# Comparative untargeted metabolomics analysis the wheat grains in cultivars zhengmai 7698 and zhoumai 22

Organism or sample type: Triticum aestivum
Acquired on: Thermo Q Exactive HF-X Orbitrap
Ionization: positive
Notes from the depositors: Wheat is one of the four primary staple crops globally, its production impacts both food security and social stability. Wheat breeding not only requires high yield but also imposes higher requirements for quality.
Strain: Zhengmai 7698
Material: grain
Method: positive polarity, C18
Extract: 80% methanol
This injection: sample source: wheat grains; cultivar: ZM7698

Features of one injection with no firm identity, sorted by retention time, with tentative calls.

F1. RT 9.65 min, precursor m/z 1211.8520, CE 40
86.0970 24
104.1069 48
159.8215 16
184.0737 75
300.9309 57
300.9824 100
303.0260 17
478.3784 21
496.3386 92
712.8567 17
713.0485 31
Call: Fragments with one fitting formula: 104.1069 C5H14NO+, 86.0970 C5H12N+.

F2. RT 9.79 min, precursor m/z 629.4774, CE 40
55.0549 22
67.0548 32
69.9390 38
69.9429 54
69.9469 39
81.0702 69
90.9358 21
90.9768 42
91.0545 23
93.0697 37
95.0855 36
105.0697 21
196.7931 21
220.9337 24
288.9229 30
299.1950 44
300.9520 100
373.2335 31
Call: Best ion formula, uncertain: C37H66NaO6+. A better scan would help confirm this. The spectrum may be mixed.

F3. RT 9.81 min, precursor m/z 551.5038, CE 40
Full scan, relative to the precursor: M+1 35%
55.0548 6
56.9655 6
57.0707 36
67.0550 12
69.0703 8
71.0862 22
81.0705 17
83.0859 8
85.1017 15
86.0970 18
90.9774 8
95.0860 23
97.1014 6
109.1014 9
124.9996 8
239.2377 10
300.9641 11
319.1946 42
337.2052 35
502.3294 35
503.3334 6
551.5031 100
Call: Fragments with one fitting formula: 109.1014 C8H13+, 97.1014 C7H13+, 95.0860 C7H11+, 86.0970 C5H12N+, 85.1017 C6H13+, 83.0859 C6H11+, 81.0705 C6H9+, 71.0862 C5H11+, 69.0703 C5H9+, 67.0550 C5H7+, 57.0707 C4H9+, 55.0548 C4H7+.

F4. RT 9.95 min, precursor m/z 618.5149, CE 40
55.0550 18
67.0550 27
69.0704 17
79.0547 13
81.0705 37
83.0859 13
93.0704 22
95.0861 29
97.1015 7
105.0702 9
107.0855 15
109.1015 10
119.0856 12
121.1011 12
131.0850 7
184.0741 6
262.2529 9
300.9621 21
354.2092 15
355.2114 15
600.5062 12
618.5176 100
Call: Neutral losses: H2O to 600.5062. Fragments with one fitting formula: 121.1011 C9H13+, 119.0856 C9H11+, 109.1015 C8H13+, 107.0855 C8H11+, 105.0702 C8H9+, 97.1015 C7H13+, 95.0861 C7H11+, 93.0704 C7H9+, 83.0859 C6H11+, 81.0705 C6H9+, 79.0547 C6H7+, 69.0704 C5H9+, 67.0550 C5H7+, 55.0550 C4H7+.

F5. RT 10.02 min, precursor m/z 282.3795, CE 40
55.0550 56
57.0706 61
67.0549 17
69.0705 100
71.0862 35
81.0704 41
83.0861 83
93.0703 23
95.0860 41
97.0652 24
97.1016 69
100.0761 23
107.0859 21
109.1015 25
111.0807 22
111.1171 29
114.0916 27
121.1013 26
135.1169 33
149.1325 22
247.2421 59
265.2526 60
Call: Fragments with one fitting formula: 81.0704 C6H9+, 71.0862 C5H11+, 69.0705 C5H9+, 67.0549 C5H7+, 57.0706 C4H9+, 55.0550 C4H7+. The spectrum may be mixed.

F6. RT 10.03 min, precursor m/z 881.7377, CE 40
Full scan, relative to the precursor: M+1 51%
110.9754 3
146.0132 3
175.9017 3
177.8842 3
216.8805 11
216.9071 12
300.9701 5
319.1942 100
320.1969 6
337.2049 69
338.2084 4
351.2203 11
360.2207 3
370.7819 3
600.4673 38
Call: Best ion formula, uncertain: C55H100NaO6+. What was isolated is the M+2 isotope of that ion.

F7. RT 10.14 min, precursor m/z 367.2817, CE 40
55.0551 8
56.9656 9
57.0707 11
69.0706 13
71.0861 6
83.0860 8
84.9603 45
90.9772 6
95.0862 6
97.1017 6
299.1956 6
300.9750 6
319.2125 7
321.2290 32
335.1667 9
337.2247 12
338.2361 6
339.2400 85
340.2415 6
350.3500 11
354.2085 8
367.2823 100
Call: Fragments with one fitting formula: 97.1017 C7H13+, 95.0862 C7H11+, 83.0860 C6H11+, 71.0861 C5H11+, 69.0706 C5H9+, 57.0707 C4H9+, 55.0551 C4H7+. The spectrum may be mixed.

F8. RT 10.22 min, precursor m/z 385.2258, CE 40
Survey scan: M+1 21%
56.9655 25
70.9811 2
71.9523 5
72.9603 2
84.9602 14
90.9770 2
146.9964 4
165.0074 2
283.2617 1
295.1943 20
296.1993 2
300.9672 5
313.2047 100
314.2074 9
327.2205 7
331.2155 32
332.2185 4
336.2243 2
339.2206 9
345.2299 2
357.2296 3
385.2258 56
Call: Candidate ion formulas, none certain: C19H34N2O4P+, score 0.09.

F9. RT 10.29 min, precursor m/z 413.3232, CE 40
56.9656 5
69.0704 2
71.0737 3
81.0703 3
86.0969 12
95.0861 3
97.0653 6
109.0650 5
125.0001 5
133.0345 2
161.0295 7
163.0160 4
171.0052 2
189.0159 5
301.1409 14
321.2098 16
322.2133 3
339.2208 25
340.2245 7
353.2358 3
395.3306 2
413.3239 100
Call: Fragments with one fitting formula: 109.0650 C7H9O+, 97.0653 C6H9O+, 95.0861 C7H11+, 86.0969 C5H12N+, 81.0703 C6H9+, 69.0704 C5H9+. The spectrum may be mixed.

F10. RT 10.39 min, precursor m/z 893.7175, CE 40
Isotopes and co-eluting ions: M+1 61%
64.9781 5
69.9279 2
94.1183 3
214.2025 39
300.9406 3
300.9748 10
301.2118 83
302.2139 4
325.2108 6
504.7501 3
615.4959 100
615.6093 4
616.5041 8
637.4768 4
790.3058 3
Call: The ion is C55H98NaO7+. A better scan would help confirm this.

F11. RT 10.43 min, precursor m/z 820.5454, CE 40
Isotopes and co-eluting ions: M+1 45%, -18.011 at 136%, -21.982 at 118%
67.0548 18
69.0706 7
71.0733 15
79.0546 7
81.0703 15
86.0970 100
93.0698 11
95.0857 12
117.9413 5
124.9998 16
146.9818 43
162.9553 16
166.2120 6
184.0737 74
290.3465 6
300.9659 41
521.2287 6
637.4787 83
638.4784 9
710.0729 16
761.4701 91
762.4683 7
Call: Likely formula C44H80NO9P ([M+Na]+, ion C44H80NNaO9P+). (p = 0.74).
Peak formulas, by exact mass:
- 67.0548 C5H7+
- 69.0706 C5H9+
- 79.0546 C6H7+
- 81.0703 C6H9+
- 86.0970 C5H12N+
- 93.0698 C7H9+
- 95.0857 C7H11+
- 146.9818 C2H5NaO4P+
- 521.2287 C25H39NaO8P+
- 637.4787 C41H66O3P+ (loss of C3H14NNaO6)
- 762.4683 C40H70NNaO9P+ (loss of C4H10)

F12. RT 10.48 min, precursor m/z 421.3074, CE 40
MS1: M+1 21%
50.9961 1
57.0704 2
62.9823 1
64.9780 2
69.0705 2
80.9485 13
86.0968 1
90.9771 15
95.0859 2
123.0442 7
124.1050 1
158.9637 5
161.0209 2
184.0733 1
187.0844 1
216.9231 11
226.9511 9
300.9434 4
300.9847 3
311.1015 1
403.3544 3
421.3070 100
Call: Fragments with one fitting formula: 95.0859 C7H11+, 86.0968 C5H12N+, 69.0705 C5H9+, 57.0704 C4H9+.

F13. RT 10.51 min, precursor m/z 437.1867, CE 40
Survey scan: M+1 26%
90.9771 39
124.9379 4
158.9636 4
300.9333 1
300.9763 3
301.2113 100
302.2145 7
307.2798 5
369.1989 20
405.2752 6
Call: Candidate ion formulas, none certain: C18H34N2O6PS+, score 0.50. The first would be C18H33N2O6PS as [M+H]+.

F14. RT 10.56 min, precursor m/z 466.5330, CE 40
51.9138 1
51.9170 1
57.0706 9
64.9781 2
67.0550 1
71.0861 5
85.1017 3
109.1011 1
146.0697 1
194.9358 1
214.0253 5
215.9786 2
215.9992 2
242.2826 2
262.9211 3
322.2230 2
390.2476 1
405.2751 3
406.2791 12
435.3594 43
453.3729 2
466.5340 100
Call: Fragments with one fitting formula: 85.1017 C6H13+, 71.0861 C5H11+, 57.0706 C4H9+. The spectrum may be mixed.

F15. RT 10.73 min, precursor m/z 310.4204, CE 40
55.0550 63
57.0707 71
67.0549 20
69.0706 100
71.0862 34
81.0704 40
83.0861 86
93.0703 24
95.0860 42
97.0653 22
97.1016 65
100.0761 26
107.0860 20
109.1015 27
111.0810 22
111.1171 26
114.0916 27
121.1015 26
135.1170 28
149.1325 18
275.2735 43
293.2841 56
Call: Fragments with one fitting formula: 109.1015 C8H13+, 107.0860 C8H11+, 100.0761 C5H10NO+, 97.1016 C7H13+, 97.0653 C6H9O+, 95.0860 C7H11+, 93.0703 C7H9+, 83.0861 C6H11+, 81.0704 C6H9+, 71.0862 C5H11+, 69.0706 C5H9+, 67.0549 C5H7+, 57.0707 C4H9+, 55.0550 C4H7+. The spectrum may be mixed.

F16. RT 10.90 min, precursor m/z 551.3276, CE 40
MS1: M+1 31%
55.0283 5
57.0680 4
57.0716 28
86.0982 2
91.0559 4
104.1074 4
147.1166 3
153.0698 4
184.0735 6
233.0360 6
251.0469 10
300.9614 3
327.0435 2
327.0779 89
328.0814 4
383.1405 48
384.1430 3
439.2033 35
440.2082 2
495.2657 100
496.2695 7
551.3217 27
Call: Tentatively bis(2,4-ditert-butylphenyl) phenyl phosphate, CC(C)(C)c1ccc(OP(=O)(Oc2ccccc2)Oc2ccc(C(C)(C)C)cc2C(C)(C)C)c(C(C)(C)C)c1 (C34H47O4P, [M+H]+). Likely class: Organic phosphoric acids and derivatives. (p = 0.67).
Ranked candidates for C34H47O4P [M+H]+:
- bis(2,4-ditert-butylphenyl) phenyl phosphate, CC(C)(C)c1ccc(OP(=O)(Oc2ccccc2)Oc2ccc(C(C)(C)C)cc2C(C)(C)C)c(C(C)(C)C)c1 (0.67)
- something else (0.33)
Peak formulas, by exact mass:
- 233.0360 C12H10O3P+
- 251.0469 C12H12O4P+
- 327.0779 C18H16O4P+
- 383.1405 C22H24O4P+ (loss of C12H24)
- 439.2033 C26H32O4P+ (loss of C8H16)
- 495.2657 C30H40O4P+ (loss of C4H8)

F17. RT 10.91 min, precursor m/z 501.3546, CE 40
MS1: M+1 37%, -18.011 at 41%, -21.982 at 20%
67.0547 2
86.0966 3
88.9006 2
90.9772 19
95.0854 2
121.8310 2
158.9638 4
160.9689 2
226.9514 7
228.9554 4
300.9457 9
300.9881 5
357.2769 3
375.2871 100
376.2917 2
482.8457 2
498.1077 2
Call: Candidate ion formulas, none certain: C26H49N2O7+, score 0.10.

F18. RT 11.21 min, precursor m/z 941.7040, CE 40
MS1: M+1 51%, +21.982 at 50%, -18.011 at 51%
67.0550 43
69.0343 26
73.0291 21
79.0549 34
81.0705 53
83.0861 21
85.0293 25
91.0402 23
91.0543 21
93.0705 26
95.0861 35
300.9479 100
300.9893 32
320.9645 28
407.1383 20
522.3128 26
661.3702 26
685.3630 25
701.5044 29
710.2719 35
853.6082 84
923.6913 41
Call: Fragments with one fitting formula: 95.0861 C7H11+, 93.0705 C7H9+, 91.0543 C7H7+, 85.0293 C4H5O2+, 83.0861 C6H11+, 81.0705 C6H9+, 79.0549 C6H7+, 73.0291 C3H5O2+, 69.0343 C4H5O+, 67.0550 C5H7+.

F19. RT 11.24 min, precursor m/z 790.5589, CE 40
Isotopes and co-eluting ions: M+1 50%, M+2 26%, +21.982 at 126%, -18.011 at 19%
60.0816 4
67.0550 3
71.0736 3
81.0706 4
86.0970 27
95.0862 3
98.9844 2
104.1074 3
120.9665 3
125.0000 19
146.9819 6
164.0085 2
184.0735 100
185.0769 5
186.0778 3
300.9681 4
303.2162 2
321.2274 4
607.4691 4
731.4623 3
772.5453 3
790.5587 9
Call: A weak lead: PC 34:2;O2, C42H80NO10P, [M+H]+. (p = 0.62).
Peak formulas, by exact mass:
- 60.0816 C3H10N+
- 86.0970 C5H12N+
- 125.0000 C2H6O4P+
- 184.0735 C5H15NO4P+
- 790.5587 precursor

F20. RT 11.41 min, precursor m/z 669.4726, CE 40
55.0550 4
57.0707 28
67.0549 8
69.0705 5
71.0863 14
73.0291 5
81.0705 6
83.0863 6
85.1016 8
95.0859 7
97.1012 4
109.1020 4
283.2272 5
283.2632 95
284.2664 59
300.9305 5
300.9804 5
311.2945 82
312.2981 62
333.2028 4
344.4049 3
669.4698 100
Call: Fragments with one fitting formula: 95.0859 C7H11+, 85.1016 C6H13+, 83.0863 C6H11+, 81.0705 C6H9+, 73.0291 C3H5O2+, 71.0863 C5H11+, 69.0705 C5H9+, 67.0549 C5H7+, 57.0707 C4H9+. The spectrum may be mixed.

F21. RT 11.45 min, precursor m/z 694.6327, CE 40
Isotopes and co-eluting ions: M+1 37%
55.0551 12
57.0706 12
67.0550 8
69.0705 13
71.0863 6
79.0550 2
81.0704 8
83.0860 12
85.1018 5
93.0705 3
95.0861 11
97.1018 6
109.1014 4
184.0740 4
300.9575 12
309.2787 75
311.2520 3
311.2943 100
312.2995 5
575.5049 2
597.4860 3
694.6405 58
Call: Candidate ion formulas, none certain: C43H84NO5+, score 0.70. If C43H84NO5+: main product ions: 311.2943 C20H39O2+, 309.2787 C20H37O2+, 109.1014 C8H13+, 97.1018 C7H13+, 95.0861 C7H11+, 85.1018 C6H13+, 83.0860 C6H11+, 81.0704 C6H9+, 71.0863 C5H11+, 69.0705 C5H9+, 67.0550 C5H7+, 57.0706 C4H9+, 55.0551 C4H7+.

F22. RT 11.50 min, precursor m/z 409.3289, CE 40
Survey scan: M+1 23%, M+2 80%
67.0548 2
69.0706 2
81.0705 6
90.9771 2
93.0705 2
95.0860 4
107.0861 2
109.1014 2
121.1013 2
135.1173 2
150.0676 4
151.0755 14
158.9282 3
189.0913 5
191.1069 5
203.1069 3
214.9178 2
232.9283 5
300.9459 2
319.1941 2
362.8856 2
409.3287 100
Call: Fragments with one fitting formula: 135.1173 C10H15+, 121.1013 C9H13+, 109.1014 C8H13+, 107.0861 C8H11+, 95.0860 C7H11+, 93.0705 C7H9+, 81.0705 C6H9+, 69.0706 C5H9+, 67.0548 C5H7+.
